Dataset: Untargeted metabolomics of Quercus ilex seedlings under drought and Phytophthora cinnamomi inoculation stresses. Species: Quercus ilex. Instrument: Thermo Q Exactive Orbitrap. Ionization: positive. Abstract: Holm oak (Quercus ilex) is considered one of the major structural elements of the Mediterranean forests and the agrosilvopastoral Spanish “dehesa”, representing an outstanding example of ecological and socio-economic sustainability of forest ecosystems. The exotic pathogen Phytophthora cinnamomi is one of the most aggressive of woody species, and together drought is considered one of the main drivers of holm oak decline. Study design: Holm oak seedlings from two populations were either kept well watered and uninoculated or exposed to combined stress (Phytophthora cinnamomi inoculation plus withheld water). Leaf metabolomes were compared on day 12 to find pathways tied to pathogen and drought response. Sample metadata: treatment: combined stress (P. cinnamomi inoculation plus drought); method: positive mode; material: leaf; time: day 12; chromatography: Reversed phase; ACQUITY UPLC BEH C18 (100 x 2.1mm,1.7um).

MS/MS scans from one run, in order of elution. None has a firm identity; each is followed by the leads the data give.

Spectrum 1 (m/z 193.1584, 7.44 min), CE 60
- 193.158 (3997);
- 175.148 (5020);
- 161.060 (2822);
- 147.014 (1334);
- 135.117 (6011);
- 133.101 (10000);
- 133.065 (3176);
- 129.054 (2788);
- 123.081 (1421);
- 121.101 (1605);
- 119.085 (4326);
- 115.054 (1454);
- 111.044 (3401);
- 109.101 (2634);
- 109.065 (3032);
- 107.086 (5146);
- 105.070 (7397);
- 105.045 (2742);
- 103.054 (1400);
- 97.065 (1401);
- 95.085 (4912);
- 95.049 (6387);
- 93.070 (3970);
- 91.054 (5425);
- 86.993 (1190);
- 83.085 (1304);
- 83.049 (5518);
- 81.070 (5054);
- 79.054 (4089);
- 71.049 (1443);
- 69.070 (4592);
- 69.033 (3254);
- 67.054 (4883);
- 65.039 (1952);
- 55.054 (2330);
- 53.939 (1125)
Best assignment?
Likely formula C13H20O ([M+H]+, ion C13H21O+). The spectrum may be mixed.
Assigned peaks: 55.054 C4H7+ (C9H14O lost) | 65.039 C5H5+ (C8H16O lost) | 67.054 C5H7+ (C8H14O lost) | 69.033 C4H5O+ (C9H16 lost) | 69.070 C5H9+ (C8H12O lost) | 71.049 C4H7O+ (C9H14 lost) | 79.054 C6H7+ (C7H14O lost) | 81.070 C6H9+ (C7H12O lost) | 83.049 C5H7O+ (C8H14 lost) | 83.085 C6H11+ (C7H10O lost) | 91.054 C7H7+ (C6H14O lost) | 93.070 C7H9+ (C6H12O lost) | 95.049 C6H7O+ (C7H14 lost) | 95.085 C7H11+ (C6H10O lost) | 97.065 C6H9O+ (C7H12 lost) | 103.054 C8H7+ (C5H14O lost) | 105.070 C8H9+ (C5H12O lost) | 107.086 C8H11+ (C5H10O lost) | 109.065 C7H9O+ (C6H12 lost) | 109.101 C8H13+ (C5H8O lost) | 119.085 C9H11+ (C4H10O lost) | 121.101 C9H13+ (C4H8O lost) | 123.081 C8H11O+ (C5H10 lost) | 133.101 C10H13+ (C3H8O lost) | 135.117 C10H15+ (C3H6O lost) | 175.148 C13H19+ (H2O lost) | 193.158 precursor
Structure candidates for C13H20O [M+H]+, most likely first: pseudoionone, CC(=O)C=CC=C(C)CCC=C(C)C 0.40 | Ionone, CC(=O)C=CC1C(C)=CCCC1(C)C 0.07 | 11-methyldodeca-3,5,7-trien-2-one, CC(=O)C=CC=CC=CCCC(C)C 0.04 | none of these 0.49

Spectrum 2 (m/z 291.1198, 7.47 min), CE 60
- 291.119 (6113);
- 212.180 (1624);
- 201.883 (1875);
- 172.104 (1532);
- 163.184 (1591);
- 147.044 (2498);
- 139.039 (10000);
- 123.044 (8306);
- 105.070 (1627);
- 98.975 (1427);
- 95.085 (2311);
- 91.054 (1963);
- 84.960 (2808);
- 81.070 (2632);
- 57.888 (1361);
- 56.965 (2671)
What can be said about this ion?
Tentative composition C14H20NaO5+. The call may need more than this one scan.
Assigned peaks: 81.070 C6H9+ | 91.054 C7H7+ | 95.085 C7H11+ (C7H9NaO5 lost) | 105.070 C8H9+ (C6H11NaO5 lost) | 123.044 C7H7O2+ (C7H13NaO3 lost) | 139.039 C7H7O3+ (C7H13NaO2 lost) | 147.044 C9H7O2+ (C5H13NaO3 lost) | 291.119 precursor

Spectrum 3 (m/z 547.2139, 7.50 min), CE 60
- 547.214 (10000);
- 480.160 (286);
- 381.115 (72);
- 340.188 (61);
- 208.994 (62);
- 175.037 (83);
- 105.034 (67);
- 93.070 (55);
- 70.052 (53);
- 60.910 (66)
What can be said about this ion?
Tentative composition C26H36NaO11+.
Assigned peaks: 93.070 C7H9+ | 105.034 C7H5O+ | 175.037 C8H8NaO3+ | 208.994 C5H5O9+ | 340.188 C18H28O6+• | 381.115 C16H22NaO9+ (C10H14O2 lost) | 480.160 C21H29NaO11+• | 547.214 precursor

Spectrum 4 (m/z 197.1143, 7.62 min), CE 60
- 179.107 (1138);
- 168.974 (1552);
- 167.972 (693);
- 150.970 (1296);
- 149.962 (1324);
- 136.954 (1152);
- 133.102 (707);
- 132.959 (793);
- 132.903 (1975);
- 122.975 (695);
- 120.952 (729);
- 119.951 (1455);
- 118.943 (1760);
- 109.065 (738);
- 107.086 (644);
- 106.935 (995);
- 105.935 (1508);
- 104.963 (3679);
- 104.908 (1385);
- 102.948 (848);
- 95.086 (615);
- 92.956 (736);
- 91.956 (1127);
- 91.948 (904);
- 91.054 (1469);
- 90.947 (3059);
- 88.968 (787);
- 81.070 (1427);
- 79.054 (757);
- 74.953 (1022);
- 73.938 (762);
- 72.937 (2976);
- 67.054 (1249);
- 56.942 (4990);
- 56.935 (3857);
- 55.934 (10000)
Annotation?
Unknown.

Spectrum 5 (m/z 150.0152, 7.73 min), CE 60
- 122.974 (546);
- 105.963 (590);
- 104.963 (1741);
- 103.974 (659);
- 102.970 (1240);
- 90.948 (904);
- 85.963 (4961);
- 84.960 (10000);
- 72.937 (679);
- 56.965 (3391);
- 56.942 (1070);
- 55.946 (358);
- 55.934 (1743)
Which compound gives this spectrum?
Reads as inorganic or metal-containing ion. The spectrum may be mixed.

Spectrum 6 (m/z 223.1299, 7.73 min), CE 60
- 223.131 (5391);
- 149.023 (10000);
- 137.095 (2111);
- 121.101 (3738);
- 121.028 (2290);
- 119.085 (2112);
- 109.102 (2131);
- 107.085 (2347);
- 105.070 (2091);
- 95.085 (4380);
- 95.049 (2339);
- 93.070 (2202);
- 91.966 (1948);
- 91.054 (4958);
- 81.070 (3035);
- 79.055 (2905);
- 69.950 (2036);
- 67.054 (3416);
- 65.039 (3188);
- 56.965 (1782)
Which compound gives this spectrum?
Tentative composition C11H20NaO3+. The call may need more than this one scan.
Assigned peaks: 65.039 C5H5+ (C6H15NaO3 lost) | 67.054 C5H7+ (C6H13NaO3 lost) | 79.055 C6H7+ (C5H13NaO3 lost) | 81.070 C6H9+ (C5H11NaO3 lost) | 91.054 C7H7+ (C4H13NaO3 lost) | 93.070 C7H9+ (C4H11NaO3 lost) | 95.049 C6H7O+ (C5H13NaO2 lost) | 95.085 C7H11+ (C4H9NaO3 lost) | 105.070 C8H9+ (C3H11NaO3 lost) | 107.085 C8H11+ (C3H9NaO3 lost) | 109.102 C8H13+ (C3H7NaO3 lost) | 119.085 C9H11+ (C2H9NaO3 lost) | 121.101 C9H13+ (C2H7NaO3 lost) | 223.131 precursor

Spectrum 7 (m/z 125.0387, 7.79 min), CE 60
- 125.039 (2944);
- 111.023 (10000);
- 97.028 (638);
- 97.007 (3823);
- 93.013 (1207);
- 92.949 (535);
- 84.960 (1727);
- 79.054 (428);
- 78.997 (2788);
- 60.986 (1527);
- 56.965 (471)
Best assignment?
Likely aluminium adduct ion: AlC2H10O4+.

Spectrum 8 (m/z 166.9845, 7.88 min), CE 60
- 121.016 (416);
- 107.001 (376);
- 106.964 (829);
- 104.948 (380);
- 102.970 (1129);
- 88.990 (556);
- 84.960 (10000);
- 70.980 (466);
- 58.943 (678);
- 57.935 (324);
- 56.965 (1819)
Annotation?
Reads as inorganic or metal-containing ion. The spectrum may be mixed.

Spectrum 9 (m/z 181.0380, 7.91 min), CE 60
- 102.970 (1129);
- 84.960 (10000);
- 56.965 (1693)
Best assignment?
Reads as inorganic or metal-containing ion.

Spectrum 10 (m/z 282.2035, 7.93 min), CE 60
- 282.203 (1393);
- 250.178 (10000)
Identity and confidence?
Tentative composition C14H29NNaO3+.
Assigned peaks: 250.178 C13H25NNaO2+ (CH4O lost) | 282.203 precursor

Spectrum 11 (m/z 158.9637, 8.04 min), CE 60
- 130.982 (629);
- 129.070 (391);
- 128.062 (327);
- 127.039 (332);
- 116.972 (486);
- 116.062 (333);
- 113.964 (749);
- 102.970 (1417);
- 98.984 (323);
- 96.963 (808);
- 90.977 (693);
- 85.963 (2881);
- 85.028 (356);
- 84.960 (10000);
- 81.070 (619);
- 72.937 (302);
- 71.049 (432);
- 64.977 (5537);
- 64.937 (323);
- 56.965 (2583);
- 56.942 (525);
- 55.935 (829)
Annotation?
Reads as inorganic or metal-containing ion.

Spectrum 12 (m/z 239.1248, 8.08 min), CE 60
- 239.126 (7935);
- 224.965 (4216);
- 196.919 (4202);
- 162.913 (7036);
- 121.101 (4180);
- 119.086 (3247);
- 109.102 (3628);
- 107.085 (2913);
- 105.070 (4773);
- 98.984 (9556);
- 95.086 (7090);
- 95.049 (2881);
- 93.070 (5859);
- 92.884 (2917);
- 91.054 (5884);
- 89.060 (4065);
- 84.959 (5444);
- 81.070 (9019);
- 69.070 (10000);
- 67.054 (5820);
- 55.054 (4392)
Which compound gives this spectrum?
Tentative composition C11H20NaO4+. The call may need more than this one scan.
Assigned peaks: 55.054 C4H7+ (C7H13NaO4 lost) | 67.054 C5H7+ (C6H13NaO4 lost) | 69.070 C5H9+ (C6H11NaO4 lost) | 81.070 C6H9+ (C5H11NaO4 lost) | 89.060 C4H9O2+ (C7H11NaO2 lost) | 91.054 C7H7+ (C4H13NaO4 lost) | 93.070 C7H9+ (C4H11NaO4 lost) | 95.049 C6H7O+ (C5H13NaO3 lost) | 95.086 C7H11+ (C4H9NaO4 lost) | 105.070 C8H9+ (C3H11NaO4 lost) | 107.085 C8H11+ (C3H9NaO4 lost) | 109.102 C8H13+ (C3H7NaO4 lost) | 119.086 C9H11+ (C2H9NaO4 lost) | 121.101 C9H13+ (C2H7NaO4 lost) | 239.126 precursor

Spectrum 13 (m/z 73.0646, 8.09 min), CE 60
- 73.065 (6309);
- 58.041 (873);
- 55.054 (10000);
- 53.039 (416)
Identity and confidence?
Likely formula C4H8O ([M+H]+, ion C4H9O+). Class: Organooxygen compounds.
Assigned peaks: 55.054 C4H7+ (H2O lost) | 73.065 precursor
Structure candidates for C4H8O [M+H]+, most likely first: Butanone, CCC(C)=O 0.30 | 2-methylpropanal, CC(C)C=O 0.11 | none of these 0.59

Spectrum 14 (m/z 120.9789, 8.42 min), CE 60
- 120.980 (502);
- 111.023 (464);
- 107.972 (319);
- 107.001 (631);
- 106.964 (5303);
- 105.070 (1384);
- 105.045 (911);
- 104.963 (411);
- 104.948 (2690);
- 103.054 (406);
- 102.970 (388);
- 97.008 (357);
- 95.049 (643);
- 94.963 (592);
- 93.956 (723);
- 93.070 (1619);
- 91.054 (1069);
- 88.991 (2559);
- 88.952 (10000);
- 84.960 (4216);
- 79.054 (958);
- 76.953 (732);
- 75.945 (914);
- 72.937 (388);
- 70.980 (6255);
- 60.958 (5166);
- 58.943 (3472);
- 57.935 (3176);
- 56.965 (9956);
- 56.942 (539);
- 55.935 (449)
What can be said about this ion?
Reads as inorganic or metal-containing ion. The spectrum may be mixed.

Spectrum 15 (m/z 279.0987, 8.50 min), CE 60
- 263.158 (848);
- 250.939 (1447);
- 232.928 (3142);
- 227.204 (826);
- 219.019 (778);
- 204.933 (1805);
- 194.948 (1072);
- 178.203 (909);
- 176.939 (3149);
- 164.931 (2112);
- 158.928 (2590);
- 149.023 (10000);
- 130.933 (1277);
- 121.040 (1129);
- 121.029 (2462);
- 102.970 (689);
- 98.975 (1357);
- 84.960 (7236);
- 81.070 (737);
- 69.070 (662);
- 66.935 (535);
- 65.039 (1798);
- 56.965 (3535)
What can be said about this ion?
Low-mass fragments fit 81.070 C6H9+, 69.070 C5H9+, 65.039 C5H5+.

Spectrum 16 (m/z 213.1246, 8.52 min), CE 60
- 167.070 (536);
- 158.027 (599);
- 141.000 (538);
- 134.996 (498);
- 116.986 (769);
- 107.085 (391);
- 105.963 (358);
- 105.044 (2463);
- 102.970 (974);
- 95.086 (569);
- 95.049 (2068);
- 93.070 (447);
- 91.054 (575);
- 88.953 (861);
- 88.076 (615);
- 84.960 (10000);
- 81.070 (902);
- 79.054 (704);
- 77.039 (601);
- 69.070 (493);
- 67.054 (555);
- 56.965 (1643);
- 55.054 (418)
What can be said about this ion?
Composition C13H18NaO+; not identified further. Another ion of the same compound would help confirm this. Some main peaks are unassigned, so the spectrum may be mixed.
